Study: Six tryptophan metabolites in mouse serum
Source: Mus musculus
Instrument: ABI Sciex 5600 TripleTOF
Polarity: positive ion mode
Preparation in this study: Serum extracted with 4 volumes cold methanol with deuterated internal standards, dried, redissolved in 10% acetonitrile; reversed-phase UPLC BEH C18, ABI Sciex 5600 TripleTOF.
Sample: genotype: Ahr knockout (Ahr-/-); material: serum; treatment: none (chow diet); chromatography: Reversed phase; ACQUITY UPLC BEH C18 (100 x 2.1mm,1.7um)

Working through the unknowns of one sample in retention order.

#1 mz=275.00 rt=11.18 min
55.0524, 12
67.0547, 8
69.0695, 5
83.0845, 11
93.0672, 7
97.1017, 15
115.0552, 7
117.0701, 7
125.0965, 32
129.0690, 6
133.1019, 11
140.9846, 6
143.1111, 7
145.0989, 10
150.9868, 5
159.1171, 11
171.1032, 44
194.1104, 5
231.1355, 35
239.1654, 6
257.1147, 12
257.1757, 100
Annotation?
By mass alone: 69.0695 C5H9+, 67.0547 C5H7+. No confident formula. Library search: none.

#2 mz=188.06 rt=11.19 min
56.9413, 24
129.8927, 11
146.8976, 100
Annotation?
Likely inorganic or metal-containing ion. This scan alone may not settle the call. Estimated probability 0.78.

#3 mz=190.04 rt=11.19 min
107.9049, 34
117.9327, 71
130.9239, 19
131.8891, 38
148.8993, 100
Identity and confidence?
Likely inorganic or metal-containing ion. This scan alone may not settle the call. Estimated probability 0.78.

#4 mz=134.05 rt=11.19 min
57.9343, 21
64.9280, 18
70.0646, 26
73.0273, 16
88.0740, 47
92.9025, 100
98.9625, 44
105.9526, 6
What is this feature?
Likely inorganic or metal-containing ion. Estimated probability 0.80.

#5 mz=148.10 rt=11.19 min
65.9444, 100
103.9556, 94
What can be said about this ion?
Likely inorganic or metal-containing ion. This scan alone may not settle the call. Estimated probability 0.78.

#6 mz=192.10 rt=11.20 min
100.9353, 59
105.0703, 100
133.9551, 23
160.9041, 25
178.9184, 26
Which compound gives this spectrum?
Likely inorganic or metal-containing ion. This scan alone may not settle the call. Estimated probability 0.78.

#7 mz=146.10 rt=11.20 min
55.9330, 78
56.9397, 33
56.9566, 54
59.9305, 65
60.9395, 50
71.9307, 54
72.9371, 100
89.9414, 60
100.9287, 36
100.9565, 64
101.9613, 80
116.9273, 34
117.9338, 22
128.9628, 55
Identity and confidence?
Likely inorganic or metal-containing ion. Estimated probability 0.80.

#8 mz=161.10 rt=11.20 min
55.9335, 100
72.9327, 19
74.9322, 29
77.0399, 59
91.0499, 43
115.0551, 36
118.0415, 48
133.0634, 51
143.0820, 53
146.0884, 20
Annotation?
Likely inorganic or metal-containing ion. This scan alone may not settle the call. Estimated probability 0.78.

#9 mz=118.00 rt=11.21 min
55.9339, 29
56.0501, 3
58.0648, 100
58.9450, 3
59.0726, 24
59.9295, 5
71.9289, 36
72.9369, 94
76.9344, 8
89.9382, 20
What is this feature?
Likely inorganic or metal-containing ion. Estimated probability 0.80.

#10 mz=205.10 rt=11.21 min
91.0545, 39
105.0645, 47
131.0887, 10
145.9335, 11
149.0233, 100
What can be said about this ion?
Likely inorganic or metal-containing ion. This scan alone may not settle the call. Estimated probability 0.78.

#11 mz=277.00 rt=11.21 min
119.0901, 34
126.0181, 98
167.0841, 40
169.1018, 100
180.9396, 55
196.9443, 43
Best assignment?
Likely inorganic or metal-containing ion. This scan alone may not settle the call. Estimated probability 0.78.

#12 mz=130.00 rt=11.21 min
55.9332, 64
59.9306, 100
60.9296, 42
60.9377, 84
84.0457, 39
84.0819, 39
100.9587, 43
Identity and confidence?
Likely inorganic or metal-containing ion. Estimated probability 0.80.

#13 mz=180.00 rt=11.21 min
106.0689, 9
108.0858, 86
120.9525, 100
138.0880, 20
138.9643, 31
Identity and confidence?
Likely inorganic or metal-containing ion. This scan alone may not settle the call. Estimated probability 0.78.

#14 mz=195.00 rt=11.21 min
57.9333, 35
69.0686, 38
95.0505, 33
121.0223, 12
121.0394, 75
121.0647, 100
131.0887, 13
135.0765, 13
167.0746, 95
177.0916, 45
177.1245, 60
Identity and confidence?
No confident formula. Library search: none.

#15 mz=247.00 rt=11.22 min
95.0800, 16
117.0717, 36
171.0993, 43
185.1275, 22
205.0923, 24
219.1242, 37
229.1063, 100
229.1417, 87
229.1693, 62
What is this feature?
Likely inorganic or metal-containing ion. This scan alone may not settle the call. Estimated probability 0.78.

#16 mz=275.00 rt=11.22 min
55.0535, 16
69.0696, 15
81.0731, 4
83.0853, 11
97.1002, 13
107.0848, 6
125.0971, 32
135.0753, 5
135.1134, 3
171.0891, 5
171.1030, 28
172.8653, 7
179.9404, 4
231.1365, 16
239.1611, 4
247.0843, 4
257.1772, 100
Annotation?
By mass alone: 69.0696 C5H9+. No confident formula. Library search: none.

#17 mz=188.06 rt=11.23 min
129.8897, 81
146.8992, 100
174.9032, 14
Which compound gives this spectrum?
Likely inorganic or metal-containing ion. Estimated probability 0.80.

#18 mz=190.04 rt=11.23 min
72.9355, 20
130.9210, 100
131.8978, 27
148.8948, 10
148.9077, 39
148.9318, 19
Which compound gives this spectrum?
Likely inorganic or metal-containing ion. This scan alone may not settle the call. Estimated probability 0.78.

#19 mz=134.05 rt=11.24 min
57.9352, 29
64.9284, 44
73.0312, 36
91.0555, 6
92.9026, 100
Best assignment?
Likely inorganic or metal-containing ion. This scan alone may not settle the call. Estimated probability 0.78.

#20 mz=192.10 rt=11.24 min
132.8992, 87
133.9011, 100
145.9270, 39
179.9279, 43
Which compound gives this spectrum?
Likely inorganic or metal-containing ion. This scan alone may not settle the call. Estimated probability 0.78.

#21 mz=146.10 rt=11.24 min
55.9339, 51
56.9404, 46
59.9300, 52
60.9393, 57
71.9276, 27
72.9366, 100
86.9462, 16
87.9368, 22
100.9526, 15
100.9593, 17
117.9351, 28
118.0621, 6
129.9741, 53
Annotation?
Likely inorganic or metal-containing ion. Estimated probability 0.80.

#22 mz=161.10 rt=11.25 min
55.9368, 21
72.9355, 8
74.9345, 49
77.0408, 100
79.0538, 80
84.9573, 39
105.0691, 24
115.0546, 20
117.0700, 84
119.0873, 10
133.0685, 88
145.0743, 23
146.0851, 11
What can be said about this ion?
Likely inorganic or metal-containing ion. This scan alone may not settle the call. Estimated probability 0.78.
